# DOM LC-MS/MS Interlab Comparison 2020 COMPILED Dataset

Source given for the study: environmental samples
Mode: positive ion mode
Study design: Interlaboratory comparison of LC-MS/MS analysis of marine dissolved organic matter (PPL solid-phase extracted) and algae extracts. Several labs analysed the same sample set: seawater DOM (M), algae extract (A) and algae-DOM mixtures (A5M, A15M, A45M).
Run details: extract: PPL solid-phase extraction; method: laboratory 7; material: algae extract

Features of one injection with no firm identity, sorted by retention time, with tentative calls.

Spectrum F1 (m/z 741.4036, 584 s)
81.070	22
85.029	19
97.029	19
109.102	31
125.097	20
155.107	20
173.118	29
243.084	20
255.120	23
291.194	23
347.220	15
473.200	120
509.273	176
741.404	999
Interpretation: Small ions: 173.118 C9H17O3+, 155.107 C9H15O2+, 125.097 C8H13O+, 109.102 C8H13+, 97.029 C5H5O2+, 85.029 C4H5O2+, 81.070 C6H9+. Formula candidates: C36H62NaO14+ 0.29. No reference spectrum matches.

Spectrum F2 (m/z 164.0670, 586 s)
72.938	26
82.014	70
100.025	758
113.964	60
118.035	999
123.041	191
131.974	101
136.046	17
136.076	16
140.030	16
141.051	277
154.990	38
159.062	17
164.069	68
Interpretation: Reads as magnesium adduct ion (MgC6H10N3O+).

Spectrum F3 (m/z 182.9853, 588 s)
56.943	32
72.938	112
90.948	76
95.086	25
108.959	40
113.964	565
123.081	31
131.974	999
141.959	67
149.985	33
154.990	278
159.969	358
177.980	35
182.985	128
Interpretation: Reads as inorganic or metal-containing ion.

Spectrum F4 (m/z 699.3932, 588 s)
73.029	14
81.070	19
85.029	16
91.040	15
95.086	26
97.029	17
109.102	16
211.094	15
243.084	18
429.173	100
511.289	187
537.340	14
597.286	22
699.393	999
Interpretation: Small ions: 109.102 C8H13+, 97.029 C5H5O2+, 95.086 C7H11+, 91.040 C3H7O3+, 85.029 C4H5O2+, 81.070 C6H9+, 73.029 C3H5O2+. No confident formula. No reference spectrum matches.

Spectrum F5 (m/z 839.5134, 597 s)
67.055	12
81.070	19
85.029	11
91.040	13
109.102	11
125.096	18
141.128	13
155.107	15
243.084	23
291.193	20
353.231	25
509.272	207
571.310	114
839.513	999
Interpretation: Small ions: 141.128 C9H17O+, 125.096 C8H13O+, 109.102 C8H13+, 91.040 C3H7O3+, 85.029 C4H5O2+, 81.070 C6H9+, 67.055 C5H7+. No confident formula. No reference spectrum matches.

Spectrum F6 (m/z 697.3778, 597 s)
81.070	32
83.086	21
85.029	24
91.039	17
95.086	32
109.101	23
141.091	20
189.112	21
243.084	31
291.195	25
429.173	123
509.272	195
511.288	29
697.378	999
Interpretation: Ion C34H58NaO13+, likely [M+Na]+ of C34H58O13; structure open.
Annotated peaks: 81.070: C6H9+; 83.086: C6H11+; 85.029: C4H5O2+; 91.039: C3H7O3+; 95.086: C7H11+; 109.101: C8H13+; 141.091: C8H13O2+; 189.112: C9H17O4+; 243.084: C9H16NaO6+; 291.195: C16H28NaO3+; 509.272: C25H42NaO9+; 511.288: C25H44NaO9+; 697.378: C34H58NaO13+ (precursor)

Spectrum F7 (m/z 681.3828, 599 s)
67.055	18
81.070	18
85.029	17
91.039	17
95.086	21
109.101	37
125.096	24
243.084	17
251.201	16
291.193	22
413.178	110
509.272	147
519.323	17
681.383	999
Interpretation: Small ions: 125.096 C8H13O+, 109.101 C8H13+, 95.086 C7H11+, 91.039 C3H7O3+, 85.029 C4H5O2+, 81.070 C6H9+, 67.055 C5H7+. No confident formula. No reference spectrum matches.

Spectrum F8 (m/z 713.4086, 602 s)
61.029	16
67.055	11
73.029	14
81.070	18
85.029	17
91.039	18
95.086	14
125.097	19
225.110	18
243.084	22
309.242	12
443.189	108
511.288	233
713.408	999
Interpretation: Ion C35H62NaO13+, likely [M+Na]+ of C35H62O13; structure open.
Annotated peaks: 61.029: C2H5O2+; 67.055: C5H7+; 73.029: C3H5O2+; 81.070: C6H9+; 85.029: C4H5O2+; 91.039: C3H7O3+; 95.086: C7H11+; 125.097: C8H13O+; 225.110: C10H18NaO4+; 243.084: C9H16NaO6+; 443.189: C19H32NaO10+; 511.288: C25H44NaO9+; 713.408: C35H62NaO13+ (precursor)

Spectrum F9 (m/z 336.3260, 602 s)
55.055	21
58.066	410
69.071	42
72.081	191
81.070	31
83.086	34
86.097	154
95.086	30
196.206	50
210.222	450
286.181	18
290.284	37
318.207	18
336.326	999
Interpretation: Tentative composition C22H42NO+.
Annotated peaks: 55.055: C4H7+; 58.066: C3H8N+; 69.071: C5H9+; 72.081: C4H10N+; 81.070: C6H9+; 83.086: C6H11+; 86.097: C5H12N+; 95.086: C7H11+; 196.206: C13H26N+; 210.222: C14H28N+; 336.326: C22H42NO+ (precursor)

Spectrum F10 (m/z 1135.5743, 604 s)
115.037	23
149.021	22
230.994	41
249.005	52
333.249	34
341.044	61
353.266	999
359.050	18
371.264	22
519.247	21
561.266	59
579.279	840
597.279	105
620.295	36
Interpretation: Tentative composition C50H96NaO22S2+.
Annotated peaks: 353.266: C19H38NaO4+

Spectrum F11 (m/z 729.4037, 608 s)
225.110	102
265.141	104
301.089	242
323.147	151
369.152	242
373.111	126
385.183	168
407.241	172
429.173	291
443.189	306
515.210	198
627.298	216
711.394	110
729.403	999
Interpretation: Tentative composition C35H62NaO14+. Another ion of the same compound would help confirm this.
Annotated peaks: 225.110: C10H18NaO4+; 323.147: C15H24NaO6+; 373.111: C14H22NaO10+; 407.241: C21H36NaO6+; 429.173: C18H30NaO10+; 443.189: C19H32NaO10+; 515.210: C22H36NaO12+; 711.394: C35H60NaO13+ (H2O lost); 729.403: C35H62NaO14+ (precursor)

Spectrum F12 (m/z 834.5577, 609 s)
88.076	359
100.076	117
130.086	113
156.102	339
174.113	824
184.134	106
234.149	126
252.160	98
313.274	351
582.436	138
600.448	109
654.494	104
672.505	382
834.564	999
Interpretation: Mass differences fit C6H10O5 to 672.505, C6H12O6 to 654.494. Small ions: 174.113 C8H16NO3+, 156.102 C8H14NO2+, 130.086 C6H12NO2+, 100.076 C5H10NO+, 88.076 C4H10NO+. No confident formula. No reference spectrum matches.

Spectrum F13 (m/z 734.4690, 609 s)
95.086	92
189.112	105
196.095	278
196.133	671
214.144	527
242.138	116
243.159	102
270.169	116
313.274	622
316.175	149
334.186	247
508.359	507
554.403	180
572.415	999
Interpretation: Ion C37H68NO13+, likely [M+H]+ of C37H67NO13; structure open.
Annotated peaks: 95.086: C7H11+; 189.112: C9H17O4+; 196.133: C11H18NO2+; 214.144: C11H20NO3+; 243.159: C13H23O4+; 313.274: C19H37O3+; 334.186: C15H28NO7+

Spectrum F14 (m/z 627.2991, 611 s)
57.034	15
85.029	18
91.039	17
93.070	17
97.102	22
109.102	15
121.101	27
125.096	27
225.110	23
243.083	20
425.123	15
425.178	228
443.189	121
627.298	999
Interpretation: Small ions: 125.096 C8H13O+, 121.101 C9H13+, 109.102 C8H13+, 97.102 C7H13+, 93.070 C7H9+, 91.039 C3H7O3+, 85.029 C4H5O2+. No confident formula. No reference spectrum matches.

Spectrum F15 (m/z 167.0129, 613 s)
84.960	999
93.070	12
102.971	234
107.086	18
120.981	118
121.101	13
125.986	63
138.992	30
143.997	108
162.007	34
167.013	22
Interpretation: Reads as inorganic or metal-containing ion.
